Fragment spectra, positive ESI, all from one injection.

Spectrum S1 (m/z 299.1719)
197.129 100 C10H17N2O2+
75.056 94 C2H7N2O+
86.097 55 C5H12N+
70.065 37 C4H8N+
98.060 23 C5H8NO+
72.081 22 C4H10N+
129.066 21 C5H9N2O2+
126.055 17 C6H8NO2+
129.102 15 C6H13N2O+
225.124 14 C11H17N2O3+ (C2H6N2O lost)
143.118 14 C7H15N2O+
115.087 10 C5H11N2O+
112.076 9 C6H10NO+
84.081 9 C5H10N+
183.149 8 C10H19N2O+
140.071 8 C7H10NO2+
84.045 7 C4H6NO+
86.060 7 C4H8NO+
127.087 7 C6H11N2O+
236.139 6
141.102 6 C7H13N2O+
169.134 5 C9H17N2O+
183.113 5 C9H15N2O2+
254.150 5 C12H20N3O3+ (CH3NO lost)
141.066 5 C6H9N2O2+
155.082 5 C7H11N2O2+
126.091 4 C7H12NO+
198.133 4
-> Ion C13H23N4O4+, likely [M+H]+ of C13H22N4O4; structure open. Confidence 0.85. Observed at 1.2 min.

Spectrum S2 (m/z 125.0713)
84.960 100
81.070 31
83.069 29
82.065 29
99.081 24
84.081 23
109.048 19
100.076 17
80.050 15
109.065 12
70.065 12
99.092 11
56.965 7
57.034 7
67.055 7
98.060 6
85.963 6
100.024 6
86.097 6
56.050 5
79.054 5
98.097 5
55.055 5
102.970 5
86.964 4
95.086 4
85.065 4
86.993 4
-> The ion is C6H9N2O+. A better scan would help confirm this. Much of the strong signal is not assigned to this ion. Observed at 1.2 min.

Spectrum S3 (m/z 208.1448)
165.103 100 C9H13N2O+ (C2H5N lost)
149.060 89
70.066 85 C4H8N+
193.098 84
72.081 54 C4H10N+
112.040 42
193.134 41
105.034 32 C7H5O+
141.103 29 C7H13N2O+ (C4H5N lost)
84.081 24 C5H10N+
191.118 20 C11H15N2O+ (NH3 lost)
113.071 18 C5H9N2O+ (C6H9N lost)
127.087 18 C6H11N2O+ (C5H7N lost)
192.114 17 C10H14N3O+ (CH4 lost)
192.138 17
139.087 17 C7H11N2O+ (C4H7N lost)
150.091 17 C9H12NO+ (C2H6N2 lost)
86.097 17 C5H12N+
125.071 16 C6H9N2O+ (C5H9N lost)
136.076 15 C8H10NO+ (C3H8N2 lost)
109.076 15 C6H9N2+ (C5H9NO lost)
84.045 14 C4H6NO+
140.034 14
110.060 13 C6H8NO+ (C5H10N2 lost)
151.087 13 C8H11N2O+ (C3H7N lost)
192.100 13
153.103 13 C8H13N2O+ (C3H5N lost)
164.107 12 C10H14NO+ (CH4N2 lost)
-> The ion is C11H18N3O+. A better scan would help confirm this. Confidence 0.95. Observed at 1.2 min.

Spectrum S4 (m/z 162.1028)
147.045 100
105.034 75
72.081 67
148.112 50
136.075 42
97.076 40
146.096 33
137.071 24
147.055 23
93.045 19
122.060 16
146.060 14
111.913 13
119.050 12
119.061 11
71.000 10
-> The ion is C9H12N3+. A better scan would help confirm this. Much of the strong signal is not assigned to this ion. Observed at 1.2 min.

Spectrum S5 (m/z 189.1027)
189.103 100 precursor
95.061 38 C5H7N2+ (C6H6O lost)
111.081 20 C7H11O+ (C4H2N2 lost)
125.096 13
153.091 13
171.092 7 C11H11N2+ (H2O lost)
86.097 6
83.086 5
72.081 4
148.112 4
69.070 4 C5H9+
172.075 4 C11H10NO+ (NH3 lost)
81.045 4 C4H5N2+
161.107 3 C10H13N2+ (CO lost)
144.102 3
93.070 3 C7H9+ (C4H4N2O lost)
70.065 3 C4H8N+
122.060 3 C7H8NO+ (C4H5N lost)
86.060 3 C4H8NO+
134.097 3 C9H12N+ (C2HNO lost)
123.092 3 C7H11N2+ (C4H2O lost)
114.092 3
84.081 3 C5H10N+
145.134 3
151.832 2
155.070 2
91.054 2 C7H7+ (C4H6N2O lost)
121.075 2
-> Best ion formula, uncertain: C11H13N2O+. A better scan would help confirm this. Confidence 0.74. Observed at 1.2 min.

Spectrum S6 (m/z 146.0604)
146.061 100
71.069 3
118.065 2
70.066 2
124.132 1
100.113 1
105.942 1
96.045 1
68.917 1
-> Best ion formula, uncertain: C9H8NO+. Observed at 1.2 min.

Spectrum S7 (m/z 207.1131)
193.098 100 C10H13N2O2+ (CH2 lost)
112.040 97 C5H6NO2+ (C6H9N lost)
70.066 96 C4H8N+
165.103 82 C9H13N2O+ (C2H2O lost)
191.118 34
140.034 24
84.045 23 C4H6NO+
180.113 19
153.102 18 C8H13N2O+ (C3H2O lost)
109.076 18 C6H9N2+ (C5H6O2 lost)
87.044 16 C4H7O2+
136.076 15 C8H10NO+ (C3H5NO lost)
191.082 14 C10H11N2O2+ (CH4 lost)
163.087 13 C9H11N2O+ (C2H4O lost)
150.092 13 C9H12NO+ (C2H3NO lost)
84.081 13 C5H10N+
111.056 11 C5H7N2O+ (C6H8O lost)
123.092 10 C7H11N2+ (C4H4O2 lost)
181.097 8 C9H13N2O2+ (C2H2 lost)
163.123 8 C10H15N2+ (CO2 lost)
100.039 8 C4H6NO2+
192.114 8
192.139 7
149.108 7 C9H13N2+ (C2H2O2 lost)
139.087 7 C7H11N2O+ (C4H4O lost)
72.081 7 C4H10N+
120.081 7 C8H10N+ (C3H5NO2 lost)
137.108 6 C8H13N2+ (C3H2O2 lost)
-> Best ion formula, uncertain: C11H15N2O2+. A better scan would help confirm this. Confidence 0.81. Observed at 1.2 min.

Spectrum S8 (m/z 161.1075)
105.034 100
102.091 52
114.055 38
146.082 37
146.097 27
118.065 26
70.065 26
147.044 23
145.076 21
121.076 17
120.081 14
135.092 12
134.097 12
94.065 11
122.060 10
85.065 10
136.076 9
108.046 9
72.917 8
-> Best ion formula, uncertain: C10H13N2+. A better scan would help confirm this. Much of the strong signal is not assigned to this ion. Observed at 1.2 min.

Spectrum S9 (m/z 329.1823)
60.045 100 C2H6NO+
105.066 92 C3H9N2O2+
86.097 56 C5H12N+
197.130 51 C10H17N2O2+
70.066 33 C4H8N+
225.124 12 C11H17N2O3+
84.044 10 C4H6NO+
141.066 10 C6H9N2O2+
86.060 9 C4H8NO+
143.118 9 C7H15N2O+
72.081 8 C4H10N+
129.066 8 C5H9N2O2+
113.071 8 C5H9N2O+
87.055 8 C3H7N2O+
88.076 8 C4H10NO+
115.087 7 C5H11N2O+
84.081 6 C5H10N+
129.103 6 C6H13N2O+
313.826 5
320.677 5
155.118 4 C8H15N2O+
84.913 4
176.995 4
126.963 4
106.979 4
-> Ion C14H25N4O5+, likely [M+H]+ of C14H24N4O5; structure open. Confidence 0.88. Observed at 1.2 min.
Ranked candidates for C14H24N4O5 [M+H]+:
  CC(C)CC(NC(=O)C1CCC(=O)N1)C(=O)NC(CO)C(N)=O (in silico) (10%)
  something else (90%)

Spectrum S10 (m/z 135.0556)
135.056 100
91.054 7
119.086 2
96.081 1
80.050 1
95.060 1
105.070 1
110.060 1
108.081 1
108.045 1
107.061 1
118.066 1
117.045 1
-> The ion is C7H7N2O+. Observed at 1.2 min.

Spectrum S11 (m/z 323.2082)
169.134 100 C9H17N2O+
70.066 81 C4H8N+
127.087 32 C6H11N2O+
197.129 26 C10H17N2O2+
254.150 23 C12H20N3O3+ (C4H7N lost)
170.137 5
236.140 5 C12H18N3O2+ (C4H9NO lost)
115.087 4 C5H11N2O+
72.081 4 C4H10N+
163.050 4
173.092 4
155.082 4
135.055 3
226.156 3
71.069 2
-> Ion C16H27N4O3+, likely [M+H]+ of C16H26N4O3; structure open. Confidence 0.85. Observed at 1.3 min.

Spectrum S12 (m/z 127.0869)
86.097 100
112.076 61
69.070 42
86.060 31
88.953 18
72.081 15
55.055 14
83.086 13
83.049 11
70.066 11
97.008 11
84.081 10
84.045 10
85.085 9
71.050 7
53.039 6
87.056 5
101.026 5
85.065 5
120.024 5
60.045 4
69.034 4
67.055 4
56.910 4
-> Best ion formula, uncertain: C6H11N2O+. Observed at 1.3 min.

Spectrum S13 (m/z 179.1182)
153.103 100 C8H13N2O+ (C2H2 lost)
163.087 70 C9H11N2O+ (CH4 lost)
136.076 68 C8H10NO+ (C2H5N lost)
164.071 67
111.092 42 C6H11N2+ (C4H4O lost)
70.066 39 C4H8N+
153.139 38
135.092 36 C8H11N2+ (C2H4O lost)
164.107 25
111.969 21
105.034 20 C7H5O+ (C3H10N2 lost)
163.123 18
122.060 16 C7H8NO+ (C3H7N lost)
84.081 15 C5H10N+ (C5H5NO lost)
139.086 15 C7H11N2O+ (C3H4 lost)
123.100 11
94.065 11 C6H8N+ (C4H7NO lost)
110.060 9 C6H8NO+ (C4H7N lost)
135.055 9 C7H7N2O+ (C3H8 lost)
138.092 9 C8H12NO+ (C2H3N lost)
108.081 9 C7H10N+ (C3H5NO lost)
139.964 8
154.086 8
135.082 8
123.081 8 C8H11O+ (C2H4N2 lost)
123.045 7
150.092 7 C9H12NO+ (CH3N lost)
125.071 7 C6H9N2O+ (C4H6 lost)
-> Best ion formula, uncertain: C10H15N2O+. Confidence 0.75. Observed at 1.3 min.

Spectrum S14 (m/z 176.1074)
158.097 100 C11H12N+ (H2O lost)
176.107 32 precursor
159.056 11
130.066 10 C9H8N+ (C2H6O lost)
149.071 4
159.101 3
131.061 2
109.076 2
107.060 2
148.076 2
128.951 2
-> Ion C11H14NO+, likely [M+H]+ of C11H13NO; structure open. Confidence 0.74. Observed at 1.3 min.

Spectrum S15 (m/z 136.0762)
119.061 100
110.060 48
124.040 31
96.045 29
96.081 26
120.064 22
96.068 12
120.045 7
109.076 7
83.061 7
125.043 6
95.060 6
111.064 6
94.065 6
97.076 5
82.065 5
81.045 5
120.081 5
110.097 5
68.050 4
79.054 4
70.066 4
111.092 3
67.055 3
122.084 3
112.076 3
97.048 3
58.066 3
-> Best ion formula, uncertain: C8H10NO+. Much of the strong signal is not assigned to this ion. Observed at 1.3 min.

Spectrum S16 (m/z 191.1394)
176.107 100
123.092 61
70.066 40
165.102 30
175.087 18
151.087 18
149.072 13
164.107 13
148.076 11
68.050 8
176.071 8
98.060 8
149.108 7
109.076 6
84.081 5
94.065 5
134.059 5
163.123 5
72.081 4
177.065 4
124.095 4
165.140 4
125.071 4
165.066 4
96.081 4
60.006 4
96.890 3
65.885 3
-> Best ion formula, uncertain: C8H19N2O3+. A better scan would help confirm this. Much of the strong signal is not assigned to this ion. Observed at 1.3 min.

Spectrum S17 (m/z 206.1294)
109.076 100 C6H9N2+ (C5H7NO lost)
191.082 64
180.113 62 C9H14N3O+ (C2H2 lost)
163.123 51 C10H15N2+ (HNCO lost)
70.065 43 C4H8N+
163.087 39 C9H11N2O+ (C2H5N lost)
191.118 28
190.122 23
149.071 13 C8H9N2O+ (C3H7N lost)
189.103 12 C11H13N2O+ (NH3 lost)
137.071 11 C7H9N2O+ (C4H7N lost)
162.091 9 C10H12NO+ (CH4N2 lost)
165.102 9 C9H13N2O+ (C2H3N lost)
164.071 8
107.049 8 C7H7O+ (C4H9N3 lost)
190.085 8
94.029 8 C5H4NO+
181.171 7
166.099 7 C8H12N3O+ (C3H4 lost)
82.065 7 C5H8N+
150.091 6 C9H12NO+ (C2H4N2 lost)
84.081 6 C5H10N+
149.107 6 C9H13N2+ (C2H3NO lost)
137.108 6 C8H13N2+ (C3H3NO lost)
123.092 6 C7H11N2+ (C4H5NO lost)
98.060 6 C5H8NO+
147.091 6 C9H11N2+ (C2H5NO lost)
177.067 5
-> The ion is C11H16N3O+. A better scan would help confirm this. Confidence 0.93. Observed at 1.3 min.

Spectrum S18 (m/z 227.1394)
227.139 100 precursor
86.060 48 C4H8NO+
86.097 22 C5H12N+
70.065 13 C4H8N+
199.145 9 C10H19N2O2+ (CO lost)
140.071 8 C7H10NO2+ (C4H9NO lost)
182.118 8 C10H16NO2+ (CH3NO lost)
209.129 6 C11H17N2O2+ (H2O lost)
114.092 5 C6H12NO+
181.134 5 C10H17N2O+ (CH2O2 lost)
166.086 5 C9H12NO2+ (C2H7NO lost)
127.087 4 C6H11N2O+
113.071 4 C5H9N2O+
98.097 4 C6H12N+
68.050 4 C4H6N+
123.080 4 C8H11O+
84.081 3 C5H10N+
98.060 3 C5H8NO+
138.055 3 C7H8NO2+ (C4H11NO lost)
110.061 3 C6H8NO+
72.081 3 C4H10N+
167.118 3 C9H15N2O+ (C2H4O2 lost)
149.060 3 C9H9O2+ (C2H10N2O lost)
112.087 3
112.076 3 C6H10NO+
153.139 3 C9H17N2+ (C2H2O3 lost)
169.135 3 C9H17N2O+ (C2H2O2 lost)
136.113 3 C9H14N+ (C2H5NO3 lost)
-> [M+H]+ of C11H18N2O3; a weak lead is cyclo(L-Leu-L-4-Hyp), CC(C)CC1NC(=O)C2CC(O)CN2C1=O or something close to it. Likely class: Carboxylic acids and derivatives. Confidence 0.57. Observed at 1.3 min.
Ranked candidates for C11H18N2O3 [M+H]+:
  cyclo(L-Leu-L-4-Hyp), CC(C)CC1NC(=O)C2CC(O)CN2C1=O (19%)
  CC(C)CC1NC(=O)C2C(O)CCN2C1=O (9%)
  CCC(C)C1NC(=O)C2CC(O)CN2C1=O (4%)
  something else (68%)

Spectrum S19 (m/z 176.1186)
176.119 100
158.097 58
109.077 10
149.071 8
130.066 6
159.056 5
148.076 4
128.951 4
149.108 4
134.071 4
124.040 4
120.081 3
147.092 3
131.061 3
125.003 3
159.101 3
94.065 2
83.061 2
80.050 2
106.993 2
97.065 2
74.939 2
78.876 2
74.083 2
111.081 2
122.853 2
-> The ion is C10H14N3+. A better scan would help confirm this. Observed at 1.3 min.

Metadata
Species: Homo sapiens
Instrument: Q Exactive
Preparation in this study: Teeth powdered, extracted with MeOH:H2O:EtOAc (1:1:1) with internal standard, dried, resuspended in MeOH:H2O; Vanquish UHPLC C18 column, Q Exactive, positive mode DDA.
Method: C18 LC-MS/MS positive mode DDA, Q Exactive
Material: tooth crown (enamel and dentin)
Treatment: hydrogen peroxide bleaching
Title: phase 3 300 human teeth samples
Keywords: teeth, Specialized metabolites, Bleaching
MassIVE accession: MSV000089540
